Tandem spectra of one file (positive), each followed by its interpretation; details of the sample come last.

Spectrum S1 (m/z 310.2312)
* (310.2311 1.00) C17H32N3S+ precursor
* (207.1855 0.47) C13H23N2+
* (125.1073 0.20) C7H13N2+
Best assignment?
Tentatively N,N'-dicyclohexylthiomorpholine-4-carboximidamide, C1CCC(N=C(NC2CCCCC2)N2CCSCC2)CC1 (C17H31N3S, [M+H]+). A better scan would help confirm this. Elutes at 20.1 min. Energy setting: 21.
Ranked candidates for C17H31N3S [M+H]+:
N,N'-dicyclohexylthiomorpholine-4-carboximidamide, C1CCC(N=C(NC2CCCCC2)N2CCSCC2)CC1 0.52
something else 0.48

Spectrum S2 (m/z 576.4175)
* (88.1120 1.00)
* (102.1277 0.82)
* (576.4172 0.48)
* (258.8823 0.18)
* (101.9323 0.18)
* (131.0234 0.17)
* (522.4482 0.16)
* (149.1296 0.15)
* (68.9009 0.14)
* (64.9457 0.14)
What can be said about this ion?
No annotation. Elutes at 20.2 min. Energy setting: 21.

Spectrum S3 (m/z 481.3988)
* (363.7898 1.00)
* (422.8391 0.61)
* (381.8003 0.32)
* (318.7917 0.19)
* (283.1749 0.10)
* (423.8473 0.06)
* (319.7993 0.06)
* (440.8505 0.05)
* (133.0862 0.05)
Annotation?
Best ion formula, uncertain: C28H53N2O4+. This ion alone may not settle the call. Some main peaks are unassigned, so the spectrum may be mixed. The spectrum may be mixed. Elutes at 20.2 min. Energy setting: 21.

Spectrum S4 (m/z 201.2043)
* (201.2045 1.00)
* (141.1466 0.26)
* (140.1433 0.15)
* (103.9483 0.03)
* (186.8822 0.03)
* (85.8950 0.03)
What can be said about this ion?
Ion formula C12H26NO+; adduct and structure open. What was isolated is the M+1 isotope of that ion. Elutes at 20.2 min. Energy setting: 21.

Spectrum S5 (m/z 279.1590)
* (149.0232 1.00) C8H5O3+
* (167.0339 0.39) C8H7O4+
* (71.0856 0.09) C5H11+
* (279.1589 0.06) C16H23O4+ precursor
* (57.0699 0.06) C4H9+
What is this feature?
Tentatively MEHP, CCCCC(CC)COC(=O)c1ccccc1C(=O)O (C16H22O4, [M+H]+). Elutes at 20.2 min. Energy setting: 21.
Ranked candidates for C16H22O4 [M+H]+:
MEHP, CCCCC(CC)COC(=O)c1ccccc1C(=O)O 0.67
Octyl hydrogen phthalate, CCCCCCCCOC(=O)c1ccccc1C(=O)O 0.04
something else 0.29

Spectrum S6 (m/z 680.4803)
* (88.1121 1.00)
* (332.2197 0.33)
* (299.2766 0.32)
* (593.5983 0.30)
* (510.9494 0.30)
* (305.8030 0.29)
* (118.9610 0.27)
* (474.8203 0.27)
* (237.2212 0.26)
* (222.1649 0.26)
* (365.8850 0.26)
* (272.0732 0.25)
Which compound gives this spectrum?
Ion formula C42H67NO4P+; adduct and structure open. This ion alone may not settle the call. Elutes at 20.3 min. Energy setting: 21.

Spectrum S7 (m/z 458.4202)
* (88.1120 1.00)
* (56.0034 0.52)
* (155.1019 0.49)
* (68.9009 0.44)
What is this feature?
Best ion formula, uncertain: C27H56NO4+. Some main peaks are unassigned, so the spectrum may be mixed. Elutes at 20.3 min. Energy setting: 21.

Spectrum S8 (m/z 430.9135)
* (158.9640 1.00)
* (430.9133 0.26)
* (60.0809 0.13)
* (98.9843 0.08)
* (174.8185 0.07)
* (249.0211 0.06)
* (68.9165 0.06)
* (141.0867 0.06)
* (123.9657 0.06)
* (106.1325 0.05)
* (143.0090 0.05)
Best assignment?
Likely inorganic or metal-containing ion. The spectrum may be mixed. Elutes at 20.3 min. Energy setting: 21.

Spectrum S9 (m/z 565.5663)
* (565.5660 1.00) C36H73N2O2+ precursor
* (282.2792 0.28) C18H36NO+
* (310.3103 0.25) C20H40NO+
* (327.3369 0.21) C20H43N2O+
* (299.3054 0.14) C18H39N2O+
* (281.2949 0.13) C18H37N2+
* (309.3256 0.12) C20H41N2+
* (514.7851 0.03)
* (140.0057 0.03)
* (415.0538 0.03)
* (338.6678 0.02)
* (216.8663 0.02)
Best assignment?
[M+H]+ of C36H72N2O2; probably N-[2-(hexadecanoylamino)ethyl]octadecanamide, CCCCCCCCCCCCCCCCCC(=O)NCCNC(=O)CCCCCCCCCCCCCCC or a near isomer. Elutes at 20.3 min. Energy setting: 21.
Ranked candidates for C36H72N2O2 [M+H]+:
N-[2-(hexadecanoylamino)ethyl]octadecanamide, CCCCCCCCCCCCCCCCCC(=O)NCCNC(=O)CCCCCCCCCCCCCCC 0.72
something else 0.28

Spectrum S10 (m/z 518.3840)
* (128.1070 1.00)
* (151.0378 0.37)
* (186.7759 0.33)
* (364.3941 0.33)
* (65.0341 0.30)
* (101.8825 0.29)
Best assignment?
Best ion formula, uncertain: C31H52NO5+. A better scan would help confirm this. Elutes at 20.3 min. Energy setting: 21.

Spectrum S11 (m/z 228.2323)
* (228.2322 1.00) C14H30NO+ precursor
* (168.1748 0.17) C11H22N+
* (79.9542 0.03)
* (210.1848 0.03)
* (163.1067 0.03)
* (118.0135 0.03)
* (113.0404 0.03)
Identity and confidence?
Ion formula C14H30NO+; adduct and structure open. A better scan would help confirm this. Elutes at 20.3 min. Energy setting: 21.

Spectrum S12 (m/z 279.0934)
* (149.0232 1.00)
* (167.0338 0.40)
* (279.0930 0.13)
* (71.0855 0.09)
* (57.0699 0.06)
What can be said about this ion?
No annotation. The spectrum may be mixed. Elutes at 20.4 min. Energy setting: 21.

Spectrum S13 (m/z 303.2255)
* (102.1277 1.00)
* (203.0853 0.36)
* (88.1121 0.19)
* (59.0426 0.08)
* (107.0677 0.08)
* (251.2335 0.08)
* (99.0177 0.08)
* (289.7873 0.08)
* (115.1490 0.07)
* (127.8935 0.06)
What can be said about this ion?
Unknown. Elutes at 20.4 min. Energy setting: 21.

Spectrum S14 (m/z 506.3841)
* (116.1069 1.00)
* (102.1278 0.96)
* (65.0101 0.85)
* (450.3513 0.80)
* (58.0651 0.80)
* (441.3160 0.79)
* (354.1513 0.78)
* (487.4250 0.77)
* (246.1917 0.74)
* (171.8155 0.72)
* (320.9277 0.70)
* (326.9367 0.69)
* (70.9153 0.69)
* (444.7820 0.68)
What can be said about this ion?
Best ion formula, uncertain: C30H52NO5+. Some main peaks are unassigned, so the spectrum may be mixed. Elutes at 20.4 min. Energy setting: 21.

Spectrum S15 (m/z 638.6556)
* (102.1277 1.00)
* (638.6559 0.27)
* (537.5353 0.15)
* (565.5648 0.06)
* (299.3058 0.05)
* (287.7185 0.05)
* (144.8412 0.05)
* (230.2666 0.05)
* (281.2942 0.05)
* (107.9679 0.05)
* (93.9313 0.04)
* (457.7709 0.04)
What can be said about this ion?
Candidate ion formulas, none certain: C40H84N3O2+ 0.11. Elutes at 20.4 min. Energy setting: 21.

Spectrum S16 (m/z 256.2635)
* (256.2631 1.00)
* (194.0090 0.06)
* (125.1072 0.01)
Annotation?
Ion formula C16H34NO+; adduct and structure open. May be an in-source fragment. The spectrum may be mixed. Elutes at 20.4 min. Energy setting: 21.

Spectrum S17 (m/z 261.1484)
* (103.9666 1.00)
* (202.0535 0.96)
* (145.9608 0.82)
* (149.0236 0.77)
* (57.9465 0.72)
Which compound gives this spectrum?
Best ion formula, uncertain: C16H21O3+. A better scan would help confirm this. Elutes at 20.4 min. Energy setting: 21.

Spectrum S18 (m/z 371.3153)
* (129.0547 1.00) C6H9O3+
* (111.0440 0.70) C6H7O2+
* (147.0652 0.52) C6H11O4+
* (371.3164 0.38) C22H43O4+ precursor
* (355.0701 0.29)
* (259.1907 0.23) C14H27O4+
* (89.0598 0.21)
* (71.0856 0.19) C5H11+
* (73.0467 0.18)
* (101.0597 0.18) C5H9O2+
* (263.0705 0.16)
* (62.0028 0.15)
* (285.9161 0.14)
* (319.8397 0.14)
Annotation?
[M+H]+ of C22H42O4, probably Di(2-ethylhexyl) adipate, CCCCC(CC)COC(=O)CCCCC(=O)OCC(CC)CCCC. A better scan would help confirm this. Elutes at 20.5 min. Energy setting: 21.
Ranked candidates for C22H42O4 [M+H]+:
Di(2-ethylhexyl) adipate, CCCCC(CC)COC(=O)CCCCC(=O)OCC(CC)CCCC 0.70
Dioctyl adipate, CCCCCCCCOC(=O)CCCCC(=O)OCCCCCCCC 0.06
something else 0.24

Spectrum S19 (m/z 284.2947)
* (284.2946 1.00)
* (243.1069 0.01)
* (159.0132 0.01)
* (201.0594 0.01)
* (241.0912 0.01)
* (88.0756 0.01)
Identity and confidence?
Ion formula C18H38NO+; adduct and structure open. May be an in-source fragment. Elutes at 20.5 min. Energy setting: 21.

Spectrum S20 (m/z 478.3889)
* (88.1120 1.00) C5H14N+
* (478.3881 0.07) C29H52NO4+ precursor
* (71.0855 0.05) C5H11+
Annotation?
Best ion formula, uncertain: C29H52NO4+. Elutes at 20.5 min. Energy setting: 21.

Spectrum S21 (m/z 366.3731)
* (366.3729 1.00) C24H48NO+ precursor
* (284.2948 0.08) C18H38NO+
* (122.9762 0.01)
* (84.9205 0.01)
* (90.8795 0.01)
* (208.1079 0.01)
* (64.9310 0.01)
* (93.8559 0.01)
Annotation?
Best ion formula, uncertain: C24H48NO+. Elutes at 20.5 min. Energy setting: 21.
Ranked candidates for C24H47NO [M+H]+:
N-cyclohexyloctadecanamide, CCCCCCCCCCCCCCCCCC(=O)NC1CCCCC1 0.12
something else 0.88

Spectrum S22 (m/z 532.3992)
* (203.0851 1.00) C16H11+
* (142.1227 0.71) C8H16NO+
* (288.0979 0.21)
* (335.9598 0.20)
* (302.8930 0.19)
* (142.8498 0.19)
* (279.8250 0.19)
* (61.0312 0.18)
What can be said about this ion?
Best ion formula, uncertain: C32H54NO5+. A better scan would help confirm this. The spectrum may be mixed. Elutes at 20.5 min. Energy setting: 21.

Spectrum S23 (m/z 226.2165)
* (226.2166 1.00) C14H28NO+ precursor
* (126.1277 0.10) C8H16N+
* (86.0965 0.07) C5H12N+
* (166.1590 0.06) C11H20N+
* (100.1120 0.03) C6H14N+
* (154.1590 0.03) C10H20N+
* (102.1278 0.02) C6H16N+
* (184.1702 0.02) C11H22NO+
* (66.9100 0.02)
* (101.0179 0.02)
* (50.0337 0.02)
Annotation?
Best ion formula, uncertain: C14H28NO+. Elutes at 20.5 min. Energy setting: 21.

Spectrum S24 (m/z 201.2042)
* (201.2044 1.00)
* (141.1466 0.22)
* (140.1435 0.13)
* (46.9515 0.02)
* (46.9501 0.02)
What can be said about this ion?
Ion formula C12H26NO+; adduct and structure open. What was isolated is the M+1 isotope of that ion. Elutes at 20.5 min. Energy setting: 21.

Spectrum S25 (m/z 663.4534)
* (663.4532 1.00) C42H64O4P+ precursor
* (551.3279 0.58) C34H48O4P+
* (495.2655 0.53) C30H40O4P+
* (607.3907 0.44) C38H56O4P+
* (439.2023 0.07) C26H32O4P+
* (608.3929 0.03)
What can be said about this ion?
[M+H]+ of C42H63O4P, probably Tris(2,4-di-tert-butylphenyl)phosphate, CC(C)(C)c1ccc(OP(=O)(Oc2ccc(C(C)(C)C)cc2C(C)(C)C)Oc2ccc(C(C)(C)C)cc2C(C)(C)C)c(C(C)(C)C)c1. Elutes at 20.5 min. Energy setting: 21.
Ranked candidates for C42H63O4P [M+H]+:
Tris(2,4-di-tert-butylphenyl)phosphate, CC(C)(C)c1ccc(OP(=O)(Oc2ccc(C(C)(C)C)cc2C(C)(C)C)Oc2ccc(C(C)(C)C)cc2C(C)(C)C)c(C(C)(C)C)c1 0.81
something else 0.19

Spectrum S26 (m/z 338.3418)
* (338.3417 1.00) C22H44NO+ precursor
* (256.2635 0.08) C16H34NO+
* (321.3152 0.02) C22H41O+
* (303.3040 0.01) C22H39+
* (125.1075 0.01)
* (207.1858 0.01)
* (83.0857 0.01) C6H11+
* (111.1167 0.01) C8H15+
* (302.0717 0.01)
Annotation?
C22H44NO+; most likely C22H43NO as [M+H]+. No structure assigned. Elutes at 20.6 min. Energy setting: 21.

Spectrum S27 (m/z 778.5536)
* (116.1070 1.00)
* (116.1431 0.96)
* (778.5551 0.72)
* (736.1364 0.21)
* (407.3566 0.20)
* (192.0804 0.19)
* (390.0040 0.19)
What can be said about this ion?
Not annotated. Elutes at 20.6 min. Energy setting: 21.

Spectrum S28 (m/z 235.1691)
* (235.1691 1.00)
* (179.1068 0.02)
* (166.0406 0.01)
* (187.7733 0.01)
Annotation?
Best ion formula, uncertain: C15H23O2+. Elutes at 20.6 min. Energy setting: 21.

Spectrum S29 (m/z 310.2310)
* (310.2311 1.00) C17H32N3S+ precursor
* (207.1856 0.43) C13H23N2+
* (125.1073 0.25) C7H13N2+
* (90.9765 0.03)
Best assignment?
Best ion formula, uncertain: C17H32N3S+. Elutes at 20.6 min. Energy setting: 21.
Ranked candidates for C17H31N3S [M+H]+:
N,N'-dicyclohexylthiomorpholine-4-carboximidamide, C1CCC(N=C(NC2CCCCC2)N2CCSCC2)CC1 0.46
something else 0.54

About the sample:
Sample origin: Homo sapiens; human cytomegalovirus
Instrument: Thermo Orbitrap Exploris 240
Dose: 100 ug/mL
Treatment: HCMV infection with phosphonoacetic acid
Material: cultured primary fibroblast cells
Time: 72 hours post infection
Strain: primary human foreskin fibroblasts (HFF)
Method: positive mode, reversed phase C18
Study: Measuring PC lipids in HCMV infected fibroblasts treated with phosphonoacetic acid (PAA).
